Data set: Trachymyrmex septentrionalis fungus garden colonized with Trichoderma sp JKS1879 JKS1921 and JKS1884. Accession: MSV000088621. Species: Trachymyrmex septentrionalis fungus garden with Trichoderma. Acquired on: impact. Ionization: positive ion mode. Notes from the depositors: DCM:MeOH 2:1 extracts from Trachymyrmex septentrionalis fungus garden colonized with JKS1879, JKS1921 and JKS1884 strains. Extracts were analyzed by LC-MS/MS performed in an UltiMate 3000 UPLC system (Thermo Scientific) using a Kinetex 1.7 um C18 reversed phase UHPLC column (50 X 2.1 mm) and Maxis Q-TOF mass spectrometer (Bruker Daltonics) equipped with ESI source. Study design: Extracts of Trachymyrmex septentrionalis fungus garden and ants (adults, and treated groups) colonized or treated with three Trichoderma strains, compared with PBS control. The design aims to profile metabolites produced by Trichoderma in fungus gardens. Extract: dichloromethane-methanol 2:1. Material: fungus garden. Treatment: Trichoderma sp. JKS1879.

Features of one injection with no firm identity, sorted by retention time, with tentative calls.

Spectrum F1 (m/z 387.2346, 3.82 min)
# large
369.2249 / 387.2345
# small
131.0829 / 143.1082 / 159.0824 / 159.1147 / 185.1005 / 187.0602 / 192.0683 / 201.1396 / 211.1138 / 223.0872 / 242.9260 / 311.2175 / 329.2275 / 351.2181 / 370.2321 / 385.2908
Ion formula probably C18H36NaO7+.
Possible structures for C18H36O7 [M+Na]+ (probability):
0.20 [(2R,3R,4R,5S)-2,3,4,5,6-pentahydroxyhexyl] dodecanoate, CCCCCCCCCCCC(=O)OCC(O)C(O)C(O)C(O)CO
0.80 not listed
Assigned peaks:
143.1082 C8H15O2+
159.0824 C11H11O+
369.2249 C18H34NaO6+ (loss of H2O)
387.2345 C18H36NaO7+ precursor

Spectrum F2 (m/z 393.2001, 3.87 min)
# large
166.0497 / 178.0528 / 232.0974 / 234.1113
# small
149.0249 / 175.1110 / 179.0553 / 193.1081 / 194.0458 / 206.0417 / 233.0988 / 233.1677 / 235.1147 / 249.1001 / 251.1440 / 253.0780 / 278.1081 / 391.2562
Ion C20H29N2O6+, likely [M+H]+ of C20H28N2O6; structure open. A better scan would help confirm this.
Assigned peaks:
149.0249 C8H5O3+
166.0497 C8H8NO3+
194.0458 C9H8NO4+ (loss of C11H21NO2)
232.0974 C13H14NO3+ (loss of C7H15NO3)
233.1677 C14H21N2O+ (loss of C6H8O5)

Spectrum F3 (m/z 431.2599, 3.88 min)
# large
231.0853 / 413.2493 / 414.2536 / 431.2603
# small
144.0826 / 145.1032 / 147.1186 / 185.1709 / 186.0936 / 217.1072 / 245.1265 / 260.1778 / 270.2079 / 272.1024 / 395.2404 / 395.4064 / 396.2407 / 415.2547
Losses from the precursor: 2 H2O to 395.2404. Low-mass fragments fit 145.1032 C11H13+, 144.0826 C10H10N+.
